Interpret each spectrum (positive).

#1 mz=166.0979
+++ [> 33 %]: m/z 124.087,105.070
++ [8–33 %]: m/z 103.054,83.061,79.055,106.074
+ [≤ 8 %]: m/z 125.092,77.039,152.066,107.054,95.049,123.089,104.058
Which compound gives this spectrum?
Best ion formula, uncertain: C8H12N3O+. Elutes at 607 s.
Assigned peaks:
  77.039 C6H5+ (loss of C2H7N3O)
  79.055 C6H7+ (loss of C2H5N3O)
  83.061 C4H7N2+ (loss of C4H5NO)
  124.087 C6H10N3+ (loss of C2H2O)

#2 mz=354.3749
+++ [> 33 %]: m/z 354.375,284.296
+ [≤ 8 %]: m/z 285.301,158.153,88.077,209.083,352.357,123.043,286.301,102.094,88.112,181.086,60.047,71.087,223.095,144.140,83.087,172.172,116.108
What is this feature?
C23H48NO+; most likely C23H47NO as [M+H]+. No structure assigned. Elutes at 569 s.
Assigned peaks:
  88.077 C4H10NO+
  158.153 C9H20NO+
  284.296 C18H38NO+ (loss of C5H10)
  354.375 C23H48NO+ (precursor)
Candidates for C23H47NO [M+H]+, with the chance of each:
  amylamine-C18:0, CCCCCCCCCCCCCCCCCC(=O)NCCCCC, p=0.30
  N-(3-methylbutyl)octadecanamide, CCCCCCCCCCCCCCCCCC(=O)NCCC(C)C, p=0.14
  CCCCCNC(=O)CCCCCCCCCCCCCCC(C)C (in silico), p=0.05
  CCCCCCCCCCCCCCCCCC(=O)NCC(C)CC (in silico), p=0.04
  other, p=0.47

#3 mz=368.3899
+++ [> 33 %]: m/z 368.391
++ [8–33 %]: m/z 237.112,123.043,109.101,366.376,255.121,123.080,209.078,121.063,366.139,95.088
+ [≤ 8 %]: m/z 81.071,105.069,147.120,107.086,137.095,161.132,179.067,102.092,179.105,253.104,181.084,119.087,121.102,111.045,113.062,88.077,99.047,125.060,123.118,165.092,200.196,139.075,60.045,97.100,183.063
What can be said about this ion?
Best ion formula, uncertain: C24H50NO+. The call may need more than this one scan. Elutes at 623 s.

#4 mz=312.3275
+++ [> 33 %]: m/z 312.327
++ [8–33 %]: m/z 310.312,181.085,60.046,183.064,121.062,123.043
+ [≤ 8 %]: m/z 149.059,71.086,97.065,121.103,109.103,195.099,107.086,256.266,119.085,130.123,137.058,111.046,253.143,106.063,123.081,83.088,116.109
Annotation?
C20H42NO+; most likely C20H41NO as [M+H]+. No structure assigned. Elutes at 600 s.

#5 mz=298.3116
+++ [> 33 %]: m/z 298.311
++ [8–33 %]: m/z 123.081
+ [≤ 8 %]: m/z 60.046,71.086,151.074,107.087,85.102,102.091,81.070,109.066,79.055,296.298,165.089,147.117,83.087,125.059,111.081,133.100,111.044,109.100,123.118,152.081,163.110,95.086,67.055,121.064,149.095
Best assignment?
Best ion formula, uncertain: C19H40NO+. A better scan would help confirm this. Elutes at 611 s.
Assigned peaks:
  60.046 C2H6NO+
  67.055 C5H7+
  71.086 C5H11+
  79.055 C6H7+
  81.070 C6H9+
  83.087 C6H11+
  85.102 C6H13+
  95.086 C7H11+
  102.091 C5H12NO+
  107.087 C8H11+
  109.100 C8H13+
  111.081 C7H11O+
  123.118 C9H15+
  298.311 C19H40NO+ (precursor)

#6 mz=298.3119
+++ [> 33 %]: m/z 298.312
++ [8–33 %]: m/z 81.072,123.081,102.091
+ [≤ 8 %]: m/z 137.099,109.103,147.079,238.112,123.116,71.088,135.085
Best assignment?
C19H40NO+; most likely C19H39NO as [M+H]+. No structure assigned. A better scan would help confirm this. Elutes at 581 s.
Assigned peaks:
  71.088 C5H11+
  81.072 C6H9+
  102.091 C5H12NO+
  109.103 C8H13+
  123.116 C9H15+
  298.312 C19H40NO+ (precursor)

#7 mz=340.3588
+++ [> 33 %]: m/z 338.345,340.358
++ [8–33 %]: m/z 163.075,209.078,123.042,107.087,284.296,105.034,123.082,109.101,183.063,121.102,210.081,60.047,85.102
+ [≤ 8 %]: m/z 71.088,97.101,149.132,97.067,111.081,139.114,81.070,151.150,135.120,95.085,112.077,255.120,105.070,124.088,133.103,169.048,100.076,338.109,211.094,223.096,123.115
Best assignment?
The ion is C22H46NO+. A better scan would help confirm this. Elutes at 607 s.

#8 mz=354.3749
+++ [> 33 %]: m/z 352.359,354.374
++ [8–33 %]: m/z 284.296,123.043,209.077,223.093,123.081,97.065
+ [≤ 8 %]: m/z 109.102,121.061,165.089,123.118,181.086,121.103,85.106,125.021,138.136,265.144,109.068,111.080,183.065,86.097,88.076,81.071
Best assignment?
The ion is C23H48NO+. Elutes at 599 s.

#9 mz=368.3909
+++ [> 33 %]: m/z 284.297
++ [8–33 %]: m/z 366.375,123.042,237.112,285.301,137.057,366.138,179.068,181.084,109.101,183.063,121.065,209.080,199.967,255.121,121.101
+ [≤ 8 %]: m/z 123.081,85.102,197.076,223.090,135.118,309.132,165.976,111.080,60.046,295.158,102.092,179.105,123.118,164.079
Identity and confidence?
Best ion formula, uncertain: C24H50NO+. A better scan would help confirm this. Elutes at 576 s.

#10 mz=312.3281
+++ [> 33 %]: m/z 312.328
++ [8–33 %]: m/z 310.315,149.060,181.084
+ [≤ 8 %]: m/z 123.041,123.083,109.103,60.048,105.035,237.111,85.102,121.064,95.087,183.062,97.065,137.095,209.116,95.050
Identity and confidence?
Best ion formula, uncertain: C20H42NO+. Elutes at 568 s.

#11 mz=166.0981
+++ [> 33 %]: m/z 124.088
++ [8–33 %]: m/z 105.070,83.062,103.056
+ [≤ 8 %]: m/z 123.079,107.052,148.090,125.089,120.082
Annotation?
Best ion formula, uncertain: C8H12N3O+. Elutes at 574 s.
Assigned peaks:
  83.062 C4H7N2+ (loss of C4H5NO)
  124.088 C6H10N3+ (loss of C2H2O)

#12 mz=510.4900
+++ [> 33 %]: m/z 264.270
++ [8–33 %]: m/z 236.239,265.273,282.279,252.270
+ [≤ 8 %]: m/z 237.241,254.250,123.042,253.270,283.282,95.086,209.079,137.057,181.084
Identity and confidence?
Tentatively the lipid Cer 32:1;O2 (C32H63NO3, [M+H]+). Elutes at 610 s.
Assigned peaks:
  236.239 C16H30N+
  252.270 C17H34N+
  254.250 C16H32NO+
  264.270 C18H34N+
  282.279 C18H36NO+

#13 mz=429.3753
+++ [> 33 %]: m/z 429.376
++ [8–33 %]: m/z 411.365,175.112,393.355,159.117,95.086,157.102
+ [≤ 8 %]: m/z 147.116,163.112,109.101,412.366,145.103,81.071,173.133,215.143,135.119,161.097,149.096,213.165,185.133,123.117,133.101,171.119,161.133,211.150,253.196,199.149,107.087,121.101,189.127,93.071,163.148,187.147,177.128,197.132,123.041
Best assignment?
[M+H]+ of C29H48O2; a weak lead is CCC(CCC(C)C1CCC2C3C(=O)C=C4CC(O)CCC4(C)C3CCC12C)C(C)C or something close to it. Class: Steroids and steroid derivatives. Elutes at 561 s.
Assigned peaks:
  81.071 C6H9+
  93.071 C7H9+
  95.086 C7H11+
  107.087 C8H11+
  109.101 C8H13+
  121.101 C9H13+
  123.117 C9H15+
  133.101 C10H13+
  135.119 C10H15+
  145.103 C11H13+
  147.116 C11H15+
  149.096 C10H13O+
  157.102 C12H13+
  159.117 C12H15+
  161.097 C11H13O+
  161.133 C12H17+
  163.112 C11H15O+
  163.148 C12H19+
  171.119 C13H15+
  173.133 C13H17+
  175.112 C12H15O+
  177.128 C12H17O+
  185.133 C14H17+
  187.147 C14H19+
  189.127 C13H17O+
  197.132 C15H17+
  199.149 C15H19+
  211.150 C16H19+
  213.165 C16H21+
  215.143 C15H19O+
  393.355 C29H45+ (loss of 2 H2O)
  411.365 C29H47O+ (loss of H2O)
  429.376 C29H49O2+ (precursor)
Candidates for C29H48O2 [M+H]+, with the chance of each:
  CCC(CCC(C)C1CCC2C3C(=O)C=C4CC(O)CCC4(C)C3CCC12C)C(C)C, p=0.35
  CCC(CCC(C)C1CCC2C3C(C=O)=C4CC(O)CCC4(C)C3CCC12C)C(C)C, p=0.07
  Stigmastane-3,6-dione, CCC(CCC(C)C1CCC2C3CC(=O)C4CC(=O)CCC4(C)C3CCC12C)C(C)C, p=0.05
  other, p=0.53

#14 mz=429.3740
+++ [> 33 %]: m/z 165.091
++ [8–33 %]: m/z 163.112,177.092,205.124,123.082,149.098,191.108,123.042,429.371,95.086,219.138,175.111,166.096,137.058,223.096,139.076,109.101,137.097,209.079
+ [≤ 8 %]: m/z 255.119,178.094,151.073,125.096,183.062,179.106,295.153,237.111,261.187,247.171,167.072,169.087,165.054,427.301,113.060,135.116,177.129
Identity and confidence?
Best ion formula, uncertain: C29H49O2+. Elutes at 625 s.
Assigned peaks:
  95.086 C7H11+
  109.101 C8H13+
  113.060 C6H9O2+
  123.082 C8H11O+
  125.096 C8H13O+
  135.116 C10H15+
  137.058 C8H9O2+
  137.097 C9H13O+
  139.076 C8H11O2+
  149.098 C10H13O+
  163.112 C11H15O+
  165.091 C10H13O2+
  175.111 C12H15O+
  177.092 C11H13O2+
  177.129 C12H17O+
  179.106 C11H15O2+
  191.108 C12H15O2+
  205.124 C13H17O2+
  219.138 C14H19O2+
  247.171 C16H23O2+
  261.187 C17H25O2+
  429.371 C29H49O2+ (precursor)
Candidates, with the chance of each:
  C=C(C)CCCC(C)CCCC(C)CCCC1(C)CCc2c(C)c(O)c(C)c(C)c2O1 as [M+H]+, p=0.27
  Tocopherylquinone, CC1=C(C)C(=O)C(CCC(C)(O)CCCC(C)CCCC(C)CCCC(C)C)=C(C)C1=O as [M+H-H2O]+, p=0.08
  other, p=0.65

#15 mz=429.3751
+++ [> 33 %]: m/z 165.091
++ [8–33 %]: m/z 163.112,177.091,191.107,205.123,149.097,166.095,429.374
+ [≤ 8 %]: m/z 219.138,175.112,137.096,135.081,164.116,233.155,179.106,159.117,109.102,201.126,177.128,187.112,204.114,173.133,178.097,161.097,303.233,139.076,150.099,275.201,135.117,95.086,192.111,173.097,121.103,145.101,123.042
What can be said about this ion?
Best ion formula, uncertain: C29H49O2+. A better scan would help confirm this. Elutes at 595 s.
Assigned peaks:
  137.096 C9H13O+
  149.097 C10H13O+
  163.112 C11H15O+
  165.091 C10H13O2+
  175.112 C12H15O+
  177.091 C11H13O2+
  191.107 C12H15O2+
  205.123 C13H17O2+
  219.138 C14H19O2+
  429.374 C29H49O2+ (precursor)
Candidates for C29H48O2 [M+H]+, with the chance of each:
  C=C(C)CCCC(C)CCCC(C)CCCC1(C)CCc2c(C)c(O)c(C)c(C)c2O1, p=0.28
  other, p=0.72

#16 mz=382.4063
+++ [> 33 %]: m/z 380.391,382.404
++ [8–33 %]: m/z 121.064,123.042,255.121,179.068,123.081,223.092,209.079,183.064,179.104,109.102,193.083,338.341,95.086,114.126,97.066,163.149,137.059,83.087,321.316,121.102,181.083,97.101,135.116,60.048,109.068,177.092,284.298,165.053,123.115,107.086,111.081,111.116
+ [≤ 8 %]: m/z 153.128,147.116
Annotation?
Best ion formula, uncertain: C25H52NO+. Elutes at 616 s.

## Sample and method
Source: Homo sapiens
Acquired on: maXis
Preparation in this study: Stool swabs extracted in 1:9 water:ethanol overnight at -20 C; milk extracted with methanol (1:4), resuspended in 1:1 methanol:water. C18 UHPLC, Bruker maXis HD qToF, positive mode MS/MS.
Method: C18 RP-UHPLC, positive mode, Bruker maXis
Clinical group: preterm infant
Material: milk feed
Data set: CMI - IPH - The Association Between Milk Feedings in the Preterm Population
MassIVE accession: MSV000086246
